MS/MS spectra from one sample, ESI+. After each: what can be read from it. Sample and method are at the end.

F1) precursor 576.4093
57.070,0.57 C4H9+
67.054,0.09 C5H7+
69.070,0.06 C5H9+
71.085,0.08 C5H11+
81.070,0.15 C6H9+
83.085,0.06 C6H11+
85.101,0.06 C6H13+
87.044,0.15 C4H7O2+
89.060,1.00 C4H9O2+
93.070,0.05 C7H9+
95.085,0.13 C7H11+
97.101,0.04
109.101,0.08 C8H13+
121.065,0.26 C8H9O+
123.116,0.04
130.086,0.03
131.070,0.06 C6H11O3+
133.086,0.73
134.045,0.06
147.080,0.13 C10H11O+
149.096,0.04 C10H13O+
165.091,0.21 C10H13O2+
177.112,0.23 C8H17O4+
209.117,0.07 C12H17O3+
221.138,0.05 C10H21O5+
231.064,0.03
233.189,0.29 C16H25O+
277.216,0.42 C18H29O2+
278.219,0.04
321.241,0.07
447.257,0.14 C22H39O9+ loss of C8H19N
456.336,0.03
489.260,0.07
559.383,0.31 C30H55O9+ loss of NH3
560.386,0.05
576.410,0.10 precursor
Interpretation: Tentatively Anapoe-X-114, CC(C)(C)CC(C)(C)c1ccc(OCCOCCOCCOCCOCCOCCOCCOCCO)cc1 (C30H54O9, [M+NH4]+). (p = 0.52). tR 6.7 min.
Chance of each structure for C30H54O9 [M+NH4]+: Anapoe-X-114, CC(C)(C)CC(C)(C)c1ccc(OCCOCCOCCOCCOCCOCCOCCOCCO)cc1: 0.52; CCCCCCCCc1ccc(OCCOCCOCCOCCOCCOCCOCCOCCO)cc1: 0.11; none of these: 0.37

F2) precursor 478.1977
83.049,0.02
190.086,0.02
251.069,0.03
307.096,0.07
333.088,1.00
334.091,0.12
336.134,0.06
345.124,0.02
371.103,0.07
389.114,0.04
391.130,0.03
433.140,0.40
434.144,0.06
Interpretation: Tentative formulas, best first: C24H33NO7P+ (score 0.67, explains 87%). If right, neutral C24H32NO7P, [M+H]+. If C24H33NO7P+: fragments: 433.140 C22H26O7P+, 389.114 C20H22O6P+, 336.134 C17H23NO4P+, 333.088 C17H18O5P+. Losses from the precursor: C2H7N to 433.140. tR 6.6 min.

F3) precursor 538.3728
58.065,0.09 C3H8N+
59.073,0.03
60.081,0.03
117.054,0.03
144.102,0.20 C7H14NO2+
162.112,0.05 C7H16NO3+
236.149,0.34 C10H22NO5+
237.152,0.02
260.149,0.45 C12H22NO5+
261.152,0.04
278.159,1.00 C12H24NO6+
279.163,0.07
478.351,0.05 C28H48NO5+ loss of C2H4O2
496.362,0.04
538.373,0.91 precursor
Interpretation: Tentative composition C30H52NO7+. (p = 0.59). tR 6.7 min.

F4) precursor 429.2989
69.071,0.06
81.071,0.06
85.066,0.07
95.087,0.06
97.066,0.19
107.087,0.07
109.066,0.07
109.102,0.06
111.080,0.07 C7H11O+
113.060,0.09 C6H9O2+
121.101,0.06
133.101,0.05
139.039,0.07 C7H7O3+
145.101,0.07 C11H13+
147.117,0.05 C11H15+
159.117,0.05 C12H15+
161.132,0.09 C12H17+
166.053,0.12
170.117,0.11
173.096,0.06 C12H13O+
173.132,0.11 C13H17+
182.117,0.08
214.107,0.42
251.180,0.05 C19H23+ loss of C8H18O4
269.189,1.00 C19H25O+ loss of C8H16O3
270.193,0.12
271.205,0.05 C19H27O+ loss of C8H14O3
353.247,0.17 C24H33O2+ loss of C3H8O2
356.059,0.08
364.283,0.09
385.163,0.09
393.277,0.06 C27H37O2+ loss of 2 H2O
394.275,0.08
411.288,0.34 C27H39O3+ loss of H2O
412.285,0.44
429.298,0.55 precursor
Interpretation: C27H41O4+; most likely C27H40O4 as [M+H]+. No structure assigned. This scan alone may not settle the call. (p = 0.83). tR 6.7 min.

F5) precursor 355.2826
57.070,0.37 C4H9+
67.054,0.37 C5H7+
69.070,0.30 C5H9+
71.085,0.35 C5H11+
81.070,0.77 C6H9+
83.085,0.27 C6H11+
93.070,0.27 C7H9+
95.085,0.81 C7H11+
97.101,0.25 C7H13+
107.085,0.30 C8H11+
109.101,0.70 C8H13+
119.085,0.25 C9H11+
121.101,0.37
123.117,0.33 C9H15+
133.101,0.24
135.117,0.28 C10H15+
137.096,0.16 C9H13O+
137.132,0.16 C10H17+
147.116,0.24 C11H15+
149.132,0.23 C11H17+
161.132,0.27 C12H17+ loss of C9H22O4
163.148,0.20 C12H19+ loss of C9H20O4
165.091,0.20 C10H13O2+ loss of C11H26O2
175.148,0.18 C13H19+ loss of C8H20O4
182.117,0.92
183.101,0.21 C10H15O3+ loss of C11H24O
200.128,1.00
201.131,0.18
224.127,0.36
242.138,0.46
245.226,0.53 C18H29+ loss of C3H10O4
263.236,0.59 C18H31O+ loss of C3H8O3
312.253,0.73
313.256,0.28
315.192,0.51
337.273,0.34 C21H37O3+ loss of H2O
Interpretation: The ion is C21H39O4+. (p = 1.00). tR 6.6 min.

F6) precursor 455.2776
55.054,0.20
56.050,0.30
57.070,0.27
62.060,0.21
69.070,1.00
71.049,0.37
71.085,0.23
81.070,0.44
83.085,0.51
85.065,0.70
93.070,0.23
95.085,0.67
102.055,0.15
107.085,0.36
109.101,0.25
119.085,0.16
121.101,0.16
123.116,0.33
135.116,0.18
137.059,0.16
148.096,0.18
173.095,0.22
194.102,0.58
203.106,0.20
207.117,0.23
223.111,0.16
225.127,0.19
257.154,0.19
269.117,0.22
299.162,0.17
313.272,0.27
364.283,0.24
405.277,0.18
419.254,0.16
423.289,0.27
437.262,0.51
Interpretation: By mass alone: 148.096 C6H14NO3+, 135.116 C10H15+, 123.116 C9H15+, 119.085 C9H11+, 109.101 C8H13+, 107.085 C8H11+, 102.055 C4H8NO2+, 95.085 C7H11+, 93.070 C7H9+, 85.065 C5H9O+, 83.085 C6H11+, 81.070 C6H9+, 71.085 C5H11+, 71.049 C4H7O+, 69.070 C5H9+, 62.060 C2H8NO+, 57.070 C4H9+, 56.050 C3H6N+, 55.054 C4H7+. tR 6.5 min.

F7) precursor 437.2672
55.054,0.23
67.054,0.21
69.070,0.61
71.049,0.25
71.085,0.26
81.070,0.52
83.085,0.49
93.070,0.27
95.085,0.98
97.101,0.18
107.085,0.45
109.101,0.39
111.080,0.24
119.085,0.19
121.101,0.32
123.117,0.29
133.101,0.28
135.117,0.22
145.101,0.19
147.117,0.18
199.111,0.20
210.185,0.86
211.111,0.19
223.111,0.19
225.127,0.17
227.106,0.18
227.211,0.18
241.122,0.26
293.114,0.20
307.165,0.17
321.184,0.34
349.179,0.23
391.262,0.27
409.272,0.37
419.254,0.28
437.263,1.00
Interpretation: Losses from the precursor: CO to 409.272, CH2O2 to 391.262. By mass alone: 147.117 C11H15+, 145.101 C11H13+, 135.117 C10H15+, 123.117 C9H15+, 119.085 C9H11+, 111.080 C7H11O+, 109.101 C8H13+, 107.085 C8H11+, 97.101 C7H13+, 95.085 C7H11+, 93.070 C7H9+, 83.085 C6H11+, 81.070 C6H9+, 71.085 C5H11+, 71.049 C4H7O+, 69.070 C5H9+, 67.054 C5H7+, 55.054 C4H7+. tR 6.5 min.

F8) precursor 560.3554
57.070,0.10 C4H9+
69.070,0.47 C5H9+
74.024,0.15 C2H4NO2+
81.070,0.05 C6H9+
83.085,0.14 C6H11+
88.039,0.29 C3H6NO2+
95.085,0.06 C7H11+
105.070,0.04
107.085,0.05 C8H11+
109.101,0.05 C8H13+
116.034,0.20 C4H6NO3+
121.101,0.04
125.132,0.06 C9H17+
133.101,0.04
134.045,1.00 C4H8NO4+
135.117,0.04
143.086,0.04 C11H11+
145.101,0.08 C11H13+
147.116,0.04 C11H15+
149.132,0.04 C11H17+
158.027,0.04
173.096,0.08 C12H13O+
189.091,0.03
237.163,0.04 C18H21+
267.174,0.08 C19H23O+
285.184,0.06 C19H25O2+
363.267,0.26 C26H35O+ loss of C6H15NO6
363.306,0.07
364.270,0.04
381.314,0.07 C27H41O+ loss of C5H9NO6
391.299,0.78 C28H39O+ loss of C4H11NO6
392.302,0.12
409.309,0.11 C28H41O2+ loss of C4H9NO5
427.320,0.38 C28H43O3+ loss of C4H7NO4
428.323,0.06
560.353,0.12 precursor
Interpretation: C32H50NO7+; most likely C32H49NO7 as [M+H]+. No structure assigned. (p = 0.81). tR 6.6 min.

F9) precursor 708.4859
57.070,0.47 C4H9+ (*C(C)(C)C)
73.065,0.03
87.044,0.23 C4H7O2+
89.059,1.00 C4H9O2+ (*CCOCCO)
90.063,0.02
107.070,0.03
121.065,0.16 C8H9O+
130.086,0.04
131.070,0.09 C6H11O3+
133.086,0.63
134.089,0.02
135.080,0.02
147.080,0.11 C10H11O+
149.096,0.04 C10H13O+
165.091,0.11 C10H13O2+
167.106,0.02
175.096,0.06 C8H15O4+
177.112,0.21 C8H17O4+ (*CCOCCOCCOCCO)
184.073,0.05
191.106,0.03
209.117,0.03
211.132,0.02
221.138,0.04 C10H21O5+ (*CCOCCOCCOCCOCCO)
233.189,0.25 C16H25O+ (*CCOc1ccc(C(C)(C)CC(C)(C)C)cc1)
235.132,0.03
259.205,0.03
277.215,0.33 C18H29O2+ (*CCOCCOc1ccc(C(C)(C)CC(C)(C)C)cc1)
278.219,0.03
283.174,0.02
321.241,0.06 C20H33O3+ (*CCOCCOCCOc1ccc(C(C)(C)CC(C)(C)C)cc1)
579.337,0.03
691.460,0.10 C36H67O12+ loss of NH3
692.458,0.02
708.486,0.10 precursor
Interpretation: [M+NH4]+ of C36H66O12, probably Octoxynol-11, CC(C)(C)CC(C)(C)c1ccc(OCCOCCOCCOCCOCCOCCOCCOCCOCCOCCOCCO)cc1. Class: Benzene and substituted derivatives. (p = 0.75). tR 6.6 min.
Chance of each structure for C36H66O12 [M+NH4]+: Octoxynol-11, CC(C)(C)CC(C)(C)c1ccc(OCCOCCOCCOCCOCCOCCOCCOCCOCCOCCOCCO)cc1: 0.75; CCCCCCCCc1ccc(OCCOCCOCCOCCOCCOCCOCCOCCOCCOCCOCCO)cc1: 0.03; none of these: 0.22

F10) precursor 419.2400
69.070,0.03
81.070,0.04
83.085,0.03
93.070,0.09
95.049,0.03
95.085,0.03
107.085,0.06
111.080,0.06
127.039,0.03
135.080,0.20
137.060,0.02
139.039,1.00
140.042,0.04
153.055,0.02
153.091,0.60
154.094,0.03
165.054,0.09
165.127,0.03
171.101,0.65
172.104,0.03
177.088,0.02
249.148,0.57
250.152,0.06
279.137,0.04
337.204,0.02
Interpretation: By mass alone: 171.101 C9H15O3+, 139.039 C7H7O3+, 135.080 C9H11O+, 111.080 C7H11O+, 107.085 C8H11+, 93.070 C7H9+. tR 6.6 min.

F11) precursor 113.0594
53.002,0.01
67.054,0.02
68.049,0.02
69.033,0.65 C4H5O+ loss of C2H4O
69.070,0.03 C5H9+ loss of CO2
70.029,0.02
70.037,0.01
79.054,0.05
95.049,0.02
96.008,0.01
96.081,0.06
97.065,0.02
113.059,1.00 precursor
Interpretation: Tentatively (Hydroxyethyl)methacrylate, C=C(C)C(=O)OCCO (C6H10O3, [M+H-H2O]+). (p = 0.67). tR 6.5 min.
Chance of each structure for C6H10O3 [M+H-H2O]+: (Hydroxyethyl)methacrylate, C=C(C)C(=O)OCCO: 0.67; none of these: 0.33

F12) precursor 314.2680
57.070,0.18 C4H9+
67.054,0.38 C5H7+
69.070,0.29 C5H9+
71.085,0.11 C5H11+
79.054,0.10 C6H7+
81.070,0.56 C6H9+
83.085,0.19 C6H11+
93.070,0.51 C7H9+
95.085,0.60 C7H11+
97.101,0.11 C7H13+
107.085,0.55 C8H11+
109.101,0.37 C8H13+
119.085,0.11 C9H11+ loss of C9H25NO3
121.101,0.39
123.116,0.22 C9H15+ loss of C9H21NO3
131.085,0.21 C10H11+ loss of C8H25NO3
133.101,0.12
135.080,0.33 C9H11O+ loss of C9H25NO2
135.116,0.22 C10H15+ loss of C8H21NO3
137.132,0.12 C10H17+ loss of C8H19NO3
145.101,0.15 C11H13+ loss of C7H23NO3
149.096,0.49 C10H13O+ loss of C8H23NO2
153.091,0.29 C9H13O2+ loss of C9H23NO
159.116,0.12 C12H15+ loss of C6H21NO3
163.111,0.18 C11H15O+ loss of C7H21NO2
167.106,0.40 C10H15O2+ loss of C8H21NO
173.132,0.10
181.122,0.15
195.137,0.10
219.210,0.36 C16H27+ loss of C2H9NO3
243.210,0.45 C18H27+ loss of H9NO3
261.221,0.41 C18H29O+ loss of 2 H2O + NH3
273.075,0.15
279.231,1.00 C18H31O2+ loss of H2O + NH3
280.235,0.11
296.294,0.58
Interpretation: Tentatively the lipid FA 18:2;O (C18H32O3, [M+NH4]+). (p = 0.59). tR 6.5 min.

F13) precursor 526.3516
57.070,0.22 C4H9+
69.070,1.00 C5H9+
81.070,0.11 C6H9+
83.085,0.29 C6H11+
88.039,0.11 C3H6NO2+
95.085,0.09 C7H11+
107.085,0.07 C8H11+
109.101,0.07 C8H13+
116.034,0.07 C4H6NO3+
121.101,0.06
125.132,0.11 C9H17+
133.101,0.06
134.045,0.29 C4H8NO4+
145.101,0.07 C11H13+
147.116,0.07 C11H15+
157.101,0.11 C12H13+
183.116,0.07 C14H15+
195.117,0.07 C15H15+
197.133,0.06 C15H17+
209.132,0.08 C16H17+
223.148,0.25 C17H19+
224.155,0.09
225.163,0.14 C17H21+
249.163,0.14 C19H21+
250.171,0.09
251.179,0.16 C19H23+
267.174,0.07 C19H23O+
269.189,0.13 C19H25O+
349.288,0.65 C26H37+ loss of C6H11NO5
350.291,0.10
375.303,0.52 C28H39+ loss of C4H9NO5
376.306,0.08
393.314,0.58 C28H41O+ loss of C4H7NO4
394.316,0.09
482.326,0.21 C30H44NO4+ loss of C2H4O
526.352,0.11 precursor
Interpretation: The ion is C32H48NO5+. This scan alone may not settle the call. (p = 0.95). tR 6.6 min.

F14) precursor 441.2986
57.070,0.29 C4H9+
69.070,0.76 C5H9+
71.049,0.69 C4H7O+
71.085,0.28 C5H11+
81.070,0.65 C6H9+
83.085,0.45 C6H11+
89.060,0.47
93.070,0.23 C7H9+
95.085,0.57 C7H11+
105.070,0.17 C8H9+
107.085,0.46 C8H11+
109.101,0.32 C8H13+
119.085,0.22 C9H11+
121.101,0.40
123.116,0.41 C9H15+
133.086,0.25
133.101,0.22
135.117,0.25 C10H15+
145.101,0.19 C11H13+
147.116,0.20 C11H15+
161.132,0.22 C12H17+
173.096,0.65 C12H13O+
175.148,0.18 C13H19+
189.091,0.33 C12H13O2+
193.083,0.80
213.127,0.19 C15H17O+
231.137,0.41 C15H19O2+
271.132,0.21 C17H19O3+ loss of C11H22O
281.153,0.34 C19H21O2+ loss of C9H20O2
283.173,0.17
299.163,0.23 C19H23O3+ loss of C9H18O
335.199,0.17
353.210,0.23 C23H29O3+ loss of C5H12O
405.277,0.63 C28H37O2+ loss of 2 H2O
423.288,0.63 C28H39O3+ loss of H2O
441.300,1.00 precursor
Interpretation: The ion is C28H41O4+. (p = 0.99). tR 6.5 min.

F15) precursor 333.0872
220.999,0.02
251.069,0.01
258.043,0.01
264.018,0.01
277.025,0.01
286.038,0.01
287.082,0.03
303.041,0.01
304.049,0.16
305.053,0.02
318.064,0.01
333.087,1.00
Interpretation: Likely metal adduct ion. (p = 0.68). tR 6.7 min.

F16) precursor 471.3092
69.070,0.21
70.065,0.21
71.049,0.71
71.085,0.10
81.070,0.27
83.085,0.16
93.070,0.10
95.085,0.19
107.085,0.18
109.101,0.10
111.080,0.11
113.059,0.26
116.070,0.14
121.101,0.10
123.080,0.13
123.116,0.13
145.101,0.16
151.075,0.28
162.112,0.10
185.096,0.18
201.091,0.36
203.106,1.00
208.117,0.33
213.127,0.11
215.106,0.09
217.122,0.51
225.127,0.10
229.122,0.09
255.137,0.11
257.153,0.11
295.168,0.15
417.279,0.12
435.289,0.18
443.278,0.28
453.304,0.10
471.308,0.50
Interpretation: Losses from the precursor: C2H4 to 443.278, 2 H2O to 435.289, 3 H2O to 417.279. By mass alone: 162.112 C7H16NO3+, 145.101 C11H13+, 123.116 C9H15+, 123.080 C8H11O+, 116.070 C5H10NO2+, 113.059 C6H9O2+, 111.080 C7H11O+, 109.101 C8H13+, 107.085 C8H11+, 95.085 C7H11+, 93.070 C7H9+, 83.085 C6H11+, 81.070 C6H9+, 71.085 C5H11+, 71.049 C4H7O+, 70.065 C4H8N+, 69.070 C5H9+. tR 6.5 min.

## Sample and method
Species: Alternaria
MS platform: Q Exactive
Sample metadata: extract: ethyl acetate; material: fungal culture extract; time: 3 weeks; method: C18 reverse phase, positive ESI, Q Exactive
Data set: Chemical and Genetic Fungal Diversity
Tags: LCMS, ALTERNARIA
MassIVE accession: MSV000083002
